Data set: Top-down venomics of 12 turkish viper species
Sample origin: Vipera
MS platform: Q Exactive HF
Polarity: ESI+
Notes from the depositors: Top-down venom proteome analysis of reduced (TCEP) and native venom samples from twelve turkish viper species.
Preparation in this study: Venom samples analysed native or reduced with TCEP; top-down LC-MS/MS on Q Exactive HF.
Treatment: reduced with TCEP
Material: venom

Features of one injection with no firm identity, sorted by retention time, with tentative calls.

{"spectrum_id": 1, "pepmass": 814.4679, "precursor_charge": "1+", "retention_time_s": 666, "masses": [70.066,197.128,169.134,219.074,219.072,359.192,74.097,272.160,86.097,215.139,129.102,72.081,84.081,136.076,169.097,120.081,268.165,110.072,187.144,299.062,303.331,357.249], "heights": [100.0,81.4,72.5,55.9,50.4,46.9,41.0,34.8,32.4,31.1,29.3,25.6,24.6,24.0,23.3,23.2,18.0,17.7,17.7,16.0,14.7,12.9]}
Low-mass fragments fit 129.102 C6H13N2O+, 120.081 C8H10N+, 110.072 C5H8N3+, 86.097 C5H12N+, 84.081 C5H10N+, 74.097 C4H12N+, 72.081 C4H10N+, 70.066 C4H8N+.

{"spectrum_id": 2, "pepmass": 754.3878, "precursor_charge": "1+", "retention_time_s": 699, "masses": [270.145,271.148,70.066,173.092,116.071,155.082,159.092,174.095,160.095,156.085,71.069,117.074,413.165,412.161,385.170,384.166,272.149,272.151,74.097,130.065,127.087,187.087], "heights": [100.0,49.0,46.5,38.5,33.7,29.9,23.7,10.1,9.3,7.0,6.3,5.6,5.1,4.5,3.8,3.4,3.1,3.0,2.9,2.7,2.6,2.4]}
Tentative composition C36H52N9O9+.
Fragment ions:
- 70.066 = C4H8N+
- 116.071 = C5H10NO2+
- 155.082 = C7H11N2O2+
- 159.092 = C10H11N2+
- 173.092 = C7H13N2O3+
- 270.145 = C12H20N3O4+

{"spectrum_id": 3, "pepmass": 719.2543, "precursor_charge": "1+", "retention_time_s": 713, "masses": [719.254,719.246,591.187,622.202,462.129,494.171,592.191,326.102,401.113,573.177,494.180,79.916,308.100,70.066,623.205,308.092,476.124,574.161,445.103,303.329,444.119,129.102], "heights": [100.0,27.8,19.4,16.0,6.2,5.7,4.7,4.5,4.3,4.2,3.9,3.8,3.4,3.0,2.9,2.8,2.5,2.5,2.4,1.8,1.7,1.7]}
Low-mass fragments fit 129.102 C6H13N2O+, 70.066 C4H8N+.

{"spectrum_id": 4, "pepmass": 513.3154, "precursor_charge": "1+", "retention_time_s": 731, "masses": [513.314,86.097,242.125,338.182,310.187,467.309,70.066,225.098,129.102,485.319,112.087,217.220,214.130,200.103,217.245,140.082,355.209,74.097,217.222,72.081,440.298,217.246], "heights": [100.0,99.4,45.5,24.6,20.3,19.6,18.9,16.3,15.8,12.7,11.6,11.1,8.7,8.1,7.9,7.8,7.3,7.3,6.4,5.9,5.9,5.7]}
Low-mass fragments fit 140.082 C6H10N3O+, 129.102 C6H13N2O+, 112.087 C5H10N3+, 86.097 C5H12N+, 74.097 C4H12N+, 72.081 C4H10N+, 70.066 C4H8N+.

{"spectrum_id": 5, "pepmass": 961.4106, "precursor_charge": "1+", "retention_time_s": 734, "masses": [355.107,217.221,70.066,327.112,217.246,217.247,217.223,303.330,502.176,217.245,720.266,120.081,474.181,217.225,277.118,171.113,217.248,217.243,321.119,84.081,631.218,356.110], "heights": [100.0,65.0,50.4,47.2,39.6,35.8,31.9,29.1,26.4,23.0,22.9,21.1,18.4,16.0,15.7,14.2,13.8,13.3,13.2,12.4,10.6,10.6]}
Low-mass fragments fit 120.081 C8H10N+, 84.081 C5H10N+, 70.066 C4H8N+.

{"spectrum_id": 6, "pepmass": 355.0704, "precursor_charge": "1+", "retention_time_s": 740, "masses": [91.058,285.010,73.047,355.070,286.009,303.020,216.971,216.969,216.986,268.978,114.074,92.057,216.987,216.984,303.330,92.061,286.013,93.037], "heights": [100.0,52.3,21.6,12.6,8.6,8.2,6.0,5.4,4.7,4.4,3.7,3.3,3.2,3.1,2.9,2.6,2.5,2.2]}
Reads as siloxane background ion.

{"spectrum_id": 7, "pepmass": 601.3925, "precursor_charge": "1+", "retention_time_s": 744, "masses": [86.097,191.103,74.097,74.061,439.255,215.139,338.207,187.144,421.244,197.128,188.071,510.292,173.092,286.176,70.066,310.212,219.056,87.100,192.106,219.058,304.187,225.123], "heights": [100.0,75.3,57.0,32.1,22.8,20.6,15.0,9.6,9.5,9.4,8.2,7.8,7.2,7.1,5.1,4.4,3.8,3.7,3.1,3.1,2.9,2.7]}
Low-mass fragments fit 173.092 C7H13N2O3+, 86.097 C5H12N+, 74.097 C4H12N+, 74.061 C3H8NO+, 70.066 C4H8N+. Candidate ion formulas, none certain: C28H53N6O8+ 0.13.

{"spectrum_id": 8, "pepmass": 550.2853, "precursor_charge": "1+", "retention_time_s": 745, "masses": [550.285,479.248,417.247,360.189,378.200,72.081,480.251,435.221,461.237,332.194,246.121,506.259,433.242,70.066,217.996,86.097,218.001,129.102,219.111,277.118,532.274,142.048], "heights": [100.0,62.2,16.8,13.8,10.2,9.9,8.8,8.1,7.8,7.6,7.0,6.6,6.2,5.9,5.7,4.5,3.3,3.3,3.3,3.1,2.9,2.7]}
Likely formula C24H41N5O8 ([M+Na]+, ion C24H41N5NaO8+). Likely class: Polypeptides. This ion alone may not settle the call.
Fragment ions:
- 70.066 = C4H8N+
- 72.081 = C4H10N+
- 86.097 = C5H12N+
- 129.102 = C6H13N2O+
- 142.048 = C4H9NNaO3+
- 219.111 = C10H16N2NaO2+
- 277.118 = C14H17N2O4+
- 433.242 = C20H34N4NaO5+
- 435.221 = C19H32N4NaO6+
- 461.237 = C21H34N4NaO6+ (loss of C3H7NO2)
- 479.248 = C21H36N4NaO7+ (loss of C3H5NO)
- 506.259 = C22H37N5NaO7+ (loss of C2H4O)
- 532.274 = C24H39N5NaO7+ (loss of H2O)
- 550.285 = C24H41N5NaO8+ precursor

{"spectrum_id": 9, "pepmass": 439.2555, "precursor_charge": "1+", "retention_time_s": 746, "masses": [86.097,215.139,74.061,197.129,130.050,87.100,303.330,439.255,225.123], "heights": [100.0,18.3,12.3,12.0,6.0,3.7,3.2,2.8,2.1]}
Low-mass fragments fit 130.050 C5H8NO3+, 86.097 C5H12N+, 74.061 C3H8NO+. Candidate ion formulas, none certain: C21H35N4O6+ 0.15.

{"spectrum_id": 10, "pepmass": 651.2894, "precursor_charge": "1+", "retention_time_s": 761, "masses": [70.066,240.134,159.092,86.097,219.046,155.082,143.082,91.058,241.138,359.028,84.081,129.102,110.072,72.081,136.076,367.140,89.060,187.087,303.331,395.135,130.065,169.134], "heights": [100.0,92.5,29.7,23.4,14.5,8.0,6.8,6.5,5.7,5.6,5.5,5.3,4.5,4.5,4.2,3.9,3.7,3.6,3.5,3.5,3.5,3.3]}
Low-mass fragments fit 159.092 C10H11N2+, 143.082 C6H11N2O2+, 129.102 C6H13N2O+, 86.097 C5H12N+, 84.081 C5H10N+, 70.066 C4H8N+.

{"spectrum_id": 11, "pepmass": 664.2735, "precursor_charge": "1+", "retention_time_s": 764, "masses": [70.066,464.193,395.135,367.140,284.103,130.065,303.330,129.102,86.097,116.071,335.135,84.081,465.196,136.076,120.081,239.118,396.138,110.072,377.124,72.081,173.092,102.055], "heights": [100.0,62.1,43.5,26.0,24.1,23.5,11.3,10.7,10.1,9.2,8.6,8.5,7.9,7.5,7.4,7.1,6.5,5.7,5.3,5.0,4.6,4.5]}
Low-mass fragments fit 136.076 C8H10NO+, 130.065 C9H8N+, 129.102 C6H13N2O+, 120.081 C8H10N+, 116.071 C5H10NO2+, 110.072 C5H8N3+, 86.097 C5H12N+, 84.081 C5H10N+, 70.066 C4H8N+.

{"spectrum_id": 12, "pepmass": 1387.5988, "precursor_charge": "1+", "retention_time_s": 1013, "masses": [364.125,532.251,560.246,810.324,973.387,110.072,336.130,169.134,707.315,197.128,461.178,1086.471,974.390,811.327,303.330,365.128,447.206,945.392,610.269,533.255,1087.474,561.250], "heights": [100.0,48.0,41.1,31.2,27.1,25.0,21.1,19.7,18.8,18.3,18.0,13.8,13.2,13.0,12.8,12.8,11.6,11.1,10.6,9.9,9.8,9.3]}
Low-mass fragments fit 110.072 C5H8N3+.

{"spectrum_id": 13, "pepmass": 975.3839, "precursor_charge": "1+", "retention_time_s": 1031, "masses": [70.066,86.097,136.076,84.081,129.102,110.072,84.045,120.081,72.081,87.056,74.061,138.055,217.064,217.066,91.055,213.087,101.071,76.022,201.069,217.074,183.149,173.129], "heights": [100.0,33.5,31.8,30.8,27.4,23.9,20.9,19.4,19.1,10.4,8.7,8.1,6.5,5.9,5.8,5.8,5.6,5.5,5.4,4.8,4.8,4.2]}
Low-mass fragments fit 136.076 C8H10NO+, 129.102 C6H13N2O+, 120.081 C8H10N+, 110.072 C5H8N3+, 101.071 C4H9N2O+, 91.055 C7H7+, 87.056 C3H7N2O+, 86.097 C5H12N+, 84.081 C5H10N+, 84.045 C4H6NO+, 74.061 C3H8NO+, 72.081 C4H10N+, 70.066 C4H8N+.

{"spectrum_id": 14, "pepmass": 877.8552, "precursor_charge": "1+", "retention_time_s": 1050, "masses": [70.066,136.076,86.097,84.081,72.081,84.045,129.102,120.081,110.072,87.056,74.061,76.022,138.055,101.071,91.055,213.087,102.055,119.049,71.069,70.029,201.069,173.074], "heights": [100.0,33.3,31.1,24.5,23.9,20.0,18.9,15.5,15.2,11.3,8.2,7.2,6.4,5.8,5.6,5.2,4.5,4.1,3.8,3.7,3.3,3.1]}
Low-mass fragments fit 136.076 C8H10NO+, 129.102 C6H13N2O+, 120.081 C8H10N+, 110.072 C5H8N3+, 101.071 C4H9N2O+, 91.055 C7H7+, 87.056 C3H7N2O+, 86.097 C5H12N+, 84.081 C5H10N+, 84.045 C4H6NO+, 74.061 C3H8NO+, 72.081 C4H10N+, 70.066 C4H8N+.

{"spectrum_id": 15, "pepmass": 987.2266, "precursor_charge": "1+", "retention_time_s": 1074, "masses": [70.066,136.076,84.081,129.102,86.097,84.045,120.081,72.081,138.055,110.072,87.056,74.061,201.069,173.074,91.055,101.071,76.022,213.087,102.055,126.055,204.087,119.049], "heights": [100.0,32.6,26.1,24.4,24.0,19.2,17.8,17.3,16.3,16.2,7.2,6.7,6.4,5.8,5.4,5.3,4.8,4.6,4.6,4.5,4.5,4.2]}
Low-mass fragments fit 129.102 C6H13N2O+, 120.081 C8H10N+, 110.072 C5H8N3+, 101.071 C4H9N2O+, 91.055 C7H7+, 87.056 C3H7N2O+, 86.097 C5H12N+, 84.081 C5H10N+, 84.045 C4H6NO+, 74.061 C3H8NO+, 72.081 C4H10N+, 70.066 C4H8N+.

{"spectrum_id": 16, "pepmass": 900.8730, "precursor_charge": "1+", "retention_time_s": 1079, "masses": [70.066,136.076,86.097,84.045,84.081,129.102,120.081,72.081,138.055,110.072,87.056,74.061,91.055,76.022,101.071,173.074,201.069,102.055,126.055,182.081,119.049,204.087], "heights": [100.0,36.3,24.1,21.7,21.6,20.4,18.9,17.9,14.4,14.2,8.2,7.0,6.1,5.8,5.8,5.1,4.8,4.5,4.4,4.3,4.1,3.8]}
Low-mass fragments fit 129.102 C6H13N2O+, 120.081 C8H10N+, 110.072 C5H8N3+, 101.071 C4H9N2O+, 91.055 C7H7+, 87.056 C3H7N2O+, 86.097 C5H12N+, 84.081 C5H10N+, 84.045 C4H6NO+, 74.061 C3H8NO+, 72.081 C4H10N+, 70.066 C4H8N+.

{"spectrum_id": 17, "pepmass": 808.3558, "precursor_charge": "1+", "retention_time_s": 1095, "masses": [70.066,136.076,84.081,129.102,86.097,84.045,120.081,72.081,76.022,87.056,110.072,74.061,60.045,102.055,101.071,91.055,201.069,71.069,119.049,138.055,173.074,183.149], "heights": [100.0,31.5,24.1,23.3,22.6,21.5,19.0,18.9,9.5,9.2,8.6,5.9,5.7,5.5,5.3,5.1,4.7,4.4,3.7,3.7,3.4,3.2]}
Low-mass fragments fit 129.102 C6H13N2O+, 120.081 C8H10N+, 110.072 C5H8N3+, 102.055 C4H8NO2+, 101.071 C4H9N2O+, 91.055 C7H7+, 87.056 C3H7N2O+, 86.097 C5H12N+, 84.081 C5H10N+, 84.045 C4H6NO+, 74.061 C3H8NO+, 72.081 C4H10N+, 70.066 C4H8N+, 60.045 C2H6NO+.

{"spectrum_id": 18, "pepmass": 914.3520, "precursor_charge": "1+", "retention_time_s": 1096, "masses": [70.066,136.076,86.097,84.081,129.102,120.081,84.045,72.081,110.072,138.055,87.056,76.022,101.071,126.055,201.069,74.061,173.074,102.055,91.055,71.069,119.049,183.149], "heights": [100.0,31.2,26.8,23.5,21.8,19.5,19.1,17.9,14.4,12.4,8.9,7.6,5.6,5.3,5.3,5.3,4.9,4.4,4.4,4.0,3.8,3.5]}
Low-mass fragments fit 129.102 C6H13N2O+, 126.055 C6H8NO2+, 120.081 C8H10N+, 110.072 C5H8N3+, 101.071 C4H9N2O+, 87.056 C3H7N2O+, 86.097 C5H12N+, 84.081 C5H10N+, 84.045 C4H6NO+, 74.061 C3H8NO+, 72.081 C4H10N+, 70.066 C4H8N+.

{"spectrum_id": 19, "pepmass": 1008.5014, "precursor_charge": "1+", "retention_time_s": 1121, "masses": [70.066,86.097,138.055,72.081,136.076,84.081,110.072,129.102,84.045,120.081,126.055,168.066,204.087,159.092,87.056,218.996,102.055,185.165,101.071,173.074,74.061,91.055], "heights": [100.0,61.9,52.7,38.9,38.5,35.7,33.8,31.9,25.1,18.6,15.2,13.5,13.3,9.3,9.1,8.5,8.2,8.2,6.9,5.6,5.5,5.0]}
Low-mass fragments fit 159.092 C10H11N2+, 129.102 C6H13N2O+, 126.055 C6H8NO2+, 120.081 C8H10N+, 110.072 C5H8N3+, 102.055 C4H8NO2+, 101.071 C4H9N2O+, 91.055 C7H7+, 87.056 C3H7N2O+, 86.097 C5H12N+, 84.081 C5H10N+, 84.045 C4H6NO+, 74.061 C3H8NO+, 72.081 C4H10N+, 70.066 C4H8N+.

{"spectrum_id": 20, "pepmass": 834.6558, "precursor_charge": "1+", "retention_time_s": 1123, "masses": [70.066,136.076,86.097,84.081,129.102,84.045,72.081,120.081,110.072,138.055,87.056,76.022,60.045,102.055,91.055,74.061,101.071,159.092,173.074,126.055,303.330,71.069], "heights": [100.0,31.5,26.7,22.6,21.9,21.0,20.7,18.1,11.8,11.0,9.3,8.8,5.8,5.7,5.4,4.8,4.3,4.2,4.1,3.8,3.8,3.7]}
Low-mass fragments fit 129.102 C6H13N2O+, 120.081 C8H10N+, 110.072 C5H8N3+, 102.055 C4H8NO2+, 91.055 C7H7+, 87.056 C3H7N2O+, 86.097 C5H12N+, 84.081 C5H10N+, 84.045 C4H6NO+, 72.081 C4H10N+, 70.066 C4H8N+, 60.045 C2H6NO+.

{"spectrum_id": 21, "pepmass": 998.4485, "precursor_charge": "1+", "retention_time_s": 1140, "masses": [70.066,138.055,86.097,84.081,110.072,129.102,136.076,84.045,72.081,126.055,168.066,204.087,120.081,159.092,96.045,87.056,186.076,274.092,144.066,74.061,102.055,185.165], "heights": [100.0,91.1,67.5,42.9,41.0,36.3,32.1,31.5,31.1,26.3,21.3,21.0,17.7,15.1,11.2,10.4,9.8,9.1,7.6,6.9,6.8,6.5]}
Low-mass fragments fit 159.092 C10H11N2+, 144.066 C6H10NO3+, 129.102 C6H13N2O+, 126.055 C6H8NO2+, 120.081 C8H10N+, 110.072 C5H8N3+, 102.055 C4H8NO2+, 96.045 C5H6NO+, 87.056 C3H7N2O+, 86.097 C5H12N+, 84.081 C5H10N+, 84.045 C4H6NO+, 74.061 C3H8NO+, 72.081 C4H10N+, 70.066 C4H8N+.

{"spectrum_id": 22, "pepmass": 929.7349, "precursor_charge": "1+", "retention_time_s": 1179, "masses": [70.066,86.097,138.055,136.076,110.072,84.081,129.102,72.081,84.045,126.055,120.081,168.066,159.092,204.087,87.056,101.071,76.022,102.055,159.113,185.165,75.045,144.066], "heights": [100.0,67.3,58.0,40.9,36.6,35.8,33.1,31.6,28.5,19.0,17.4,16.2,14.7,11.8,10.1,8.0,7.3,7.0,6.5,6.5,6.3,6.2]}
Low-mass fragments fit 159.092 C10H11N2+, 144.066 C6H10NO3+, 129.102 C6H13N2O+, 126.055 C6H8NO2+, 120.081 C8H10N+, 110.072 C5H8N3+, 102.055 C4H8NO2+, 101.071 C4H9N2O+, 87.056 C3H7N2O+, 86.097 C5H12N+, 84.081 C5H10N+, 84.045 C4H6NO+, 75.045 C3H7O2+, 72.081 C4H10N+, 70.066 C4H8N+.
